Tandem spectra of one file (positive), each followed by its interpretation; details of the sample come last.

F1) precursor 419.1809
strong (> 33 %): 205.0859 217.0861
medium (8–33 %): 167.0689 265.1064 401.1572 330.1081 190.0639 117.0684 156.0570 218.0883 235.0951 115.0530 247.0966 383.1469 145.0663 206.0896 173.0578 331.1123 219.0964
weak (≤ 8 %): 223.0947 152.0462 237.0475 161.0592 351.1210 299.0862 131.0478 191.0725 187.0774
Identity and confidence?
Reads as metal adduct ion. Elutes at 3.6 min.

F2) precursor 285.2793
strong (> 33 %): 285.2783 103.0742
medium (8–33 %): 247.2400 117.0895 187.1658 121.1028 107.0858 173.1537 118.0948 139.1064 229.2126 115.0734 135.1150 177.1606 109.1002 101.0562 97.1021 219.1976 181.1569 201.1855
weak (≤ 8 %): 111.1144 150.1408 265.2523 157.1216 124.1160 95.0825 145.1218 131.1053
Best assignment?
[M+H]+ of C18H36O2; a weak lead is Methyl heptadecanoate, CCCCCCCCCCCCCCCCC(=O)OC or something close to it. Class: Fatty Acyls. Elutes at 1.4 min.

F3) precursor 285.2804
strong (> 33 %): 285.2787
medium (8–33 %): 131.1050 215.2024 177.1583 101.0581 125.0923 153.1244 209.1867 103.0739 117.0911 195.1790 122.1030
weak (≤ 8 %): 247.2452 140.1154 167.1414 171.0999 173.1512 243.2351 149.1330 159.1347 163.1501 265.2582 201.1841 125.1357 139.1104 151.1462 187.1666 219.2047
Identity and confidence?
Tentative composition C18H37O2+. Elutes at 2.0 min.

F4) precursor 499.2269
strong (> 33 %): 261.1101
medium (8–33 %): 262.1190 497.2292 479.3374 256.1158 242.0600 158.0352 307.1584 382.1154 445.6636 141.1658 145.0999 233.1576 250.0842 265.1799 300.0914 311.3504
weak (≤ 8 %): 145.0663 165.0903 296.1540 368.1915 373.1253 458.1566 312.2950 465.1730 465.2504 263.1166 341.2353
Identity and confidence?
Tentative composition C26H36NaO8+. This scan alone may not settle the call. Elutes at 4.1 min.

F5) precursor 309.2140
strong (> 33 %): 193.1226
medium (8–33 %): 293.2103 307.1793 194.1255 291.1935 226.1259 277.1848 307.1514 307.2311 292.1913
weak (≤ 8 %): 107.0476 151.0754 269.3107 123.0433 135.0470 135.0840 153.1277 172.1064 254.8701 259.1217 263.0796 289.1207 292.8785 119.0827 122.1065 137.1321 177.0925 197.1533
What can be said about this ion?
Tentative composition C17H29N2O3+. This scan alone may not settle the call. Elutes at 5.7 min.

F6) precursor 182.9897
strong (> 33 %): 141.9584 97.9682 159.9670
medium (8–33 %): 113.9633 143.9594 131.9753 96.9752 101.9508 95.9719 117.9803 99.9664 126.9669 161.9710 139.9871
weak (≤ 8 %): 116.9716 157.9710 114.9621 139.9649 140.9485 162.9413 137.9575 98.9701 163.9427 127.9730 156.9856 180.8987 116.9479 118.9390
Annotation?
Reads as inorganic or metal-containing ion. Elutes at 10.0 min.

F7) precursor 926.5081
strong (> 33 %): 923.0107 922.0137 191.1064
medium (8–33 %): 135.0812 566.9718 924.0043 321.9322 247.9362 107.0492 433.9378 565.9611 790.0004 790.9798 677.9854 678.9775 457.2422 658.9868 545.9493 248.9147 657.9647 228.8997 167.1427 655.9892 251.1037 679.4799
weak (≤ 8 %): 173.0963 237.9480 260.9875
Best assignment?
Tentative composition C47H76NO17+. This scan alone may not settle the call. Much of the strong signal is not assigned to this ion. Elutes at 7.6 min.

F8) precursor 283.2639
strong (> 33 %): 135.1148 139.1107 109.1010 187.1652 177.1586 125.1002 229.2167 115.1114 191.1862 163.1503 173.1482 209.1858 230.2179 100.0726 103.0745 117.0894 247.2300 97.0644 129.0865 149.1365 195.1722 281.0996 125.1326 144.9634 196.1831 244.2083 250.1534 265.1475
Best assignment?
Tentative composition C18H35O2+. Much of the strong signal is not assigned to this ion. Elutes at 1.4 min.

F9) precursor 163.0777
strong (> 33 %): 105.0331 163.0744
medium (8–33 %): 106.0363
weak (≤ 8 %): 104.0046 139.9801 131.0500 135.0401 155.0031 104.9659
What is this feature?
Likely formula C10H10O2 ([M+H]+, ion C10H11O2+). Elutes at 4.0 min.
Ranked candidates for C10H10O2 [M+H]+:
  Allyl benzoate, C=CCOC(=O)c1ccccc1 (14%)
  Benzoylacetone, CC(=O)CC(=O)c1ccccc1 (11%)
  1-(7-methoxycyclohepta-1,3,4,6-tetraen-1-yl)ethanone, COC1=CC=C=CC=C1C(C)=O (8%)
  1-hexa-1,3,5-triynoxybutan-2-ol, C#CC#CC#COCC(O)CC (7%)
  cyclopropyl benzoate, O=C(OC1CC1)c1ccccc1 (5%)
  none of these (55%)

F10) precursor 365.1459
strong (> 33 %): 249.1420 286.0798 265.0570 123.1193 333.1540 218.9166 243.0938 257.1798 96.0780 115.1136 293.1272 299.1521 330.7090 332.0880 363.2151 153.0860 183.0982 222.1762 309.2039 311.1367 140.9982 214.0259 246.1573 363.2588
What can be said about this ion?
Tentative composition C19H22N2NaO4+. Another ion of the same compound would help confirm this. Elutes at 4.6 min.

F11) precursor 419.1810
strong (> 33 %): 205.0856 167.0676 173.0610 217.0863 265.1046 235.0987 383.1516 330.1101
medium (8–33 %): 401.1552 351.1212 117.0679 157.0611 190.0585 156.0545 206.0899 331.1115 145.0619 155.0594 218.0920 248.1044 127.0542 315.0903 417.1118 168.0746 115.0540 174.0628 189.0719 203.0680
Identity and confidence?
Reads as metal adduct ion. Elutes at 2.9 min.

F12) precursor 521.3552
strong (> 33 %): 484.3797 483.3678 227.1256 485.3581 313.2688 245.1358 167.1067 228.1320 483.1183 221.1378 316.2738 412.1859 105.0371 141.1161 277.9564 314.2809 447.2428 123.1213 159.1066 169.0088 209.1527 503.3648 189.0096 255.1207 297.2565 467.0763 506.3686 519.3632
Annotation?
Tentative composition C32H50NaO4+. Another ion of the same compound would help confirm this. Elutes at 7.7 min.

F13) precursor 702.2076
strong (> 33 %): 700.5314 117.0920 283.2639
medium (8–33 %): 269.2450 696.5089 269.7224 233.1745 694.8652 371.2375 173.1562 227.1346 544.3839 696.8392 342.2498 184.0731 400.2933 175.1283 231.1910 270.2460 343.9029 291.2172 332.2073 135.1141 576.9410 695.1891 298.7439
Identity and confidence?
Reads as siloxane background ion. This scan alone may not settle the call. Elutes at 8.6 min.

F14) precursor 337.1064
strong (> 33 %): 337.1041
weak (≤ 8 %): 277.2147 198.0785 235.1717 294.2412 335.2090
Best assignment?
Tentative composition C18H18NaO5+. Another ion of the same compound would help confirm this. Elutes at 6.0 min.

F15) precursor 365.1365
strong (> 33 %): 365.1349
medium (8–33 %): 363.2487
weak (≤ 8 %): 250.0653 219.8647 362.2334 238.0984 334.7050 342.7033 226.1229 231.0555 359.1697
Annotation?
Tentative composition C20H22NaO5+. Another ion of the same compound would help confirm this. Elutes at 6.8 min.

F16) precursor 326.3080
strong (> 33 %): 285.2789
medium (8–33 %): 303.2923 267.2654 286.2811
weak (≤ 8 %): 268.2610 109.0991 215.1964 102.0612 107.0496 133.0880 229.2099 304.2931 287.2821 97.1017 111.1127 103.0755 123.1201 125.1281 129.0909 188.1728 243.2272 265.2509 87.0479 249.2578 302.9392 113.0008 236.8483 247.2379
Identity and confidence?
Tentative composition C20H40NO2+. Elutes at 1.4 min.

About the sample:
Organism: Homo sapiens
Instrument: maXis
Study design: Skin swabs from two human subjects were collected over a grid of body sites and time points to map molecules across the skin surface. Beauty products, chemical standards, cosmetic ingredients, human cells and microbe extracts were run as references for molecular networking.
Material: skin swab
Study: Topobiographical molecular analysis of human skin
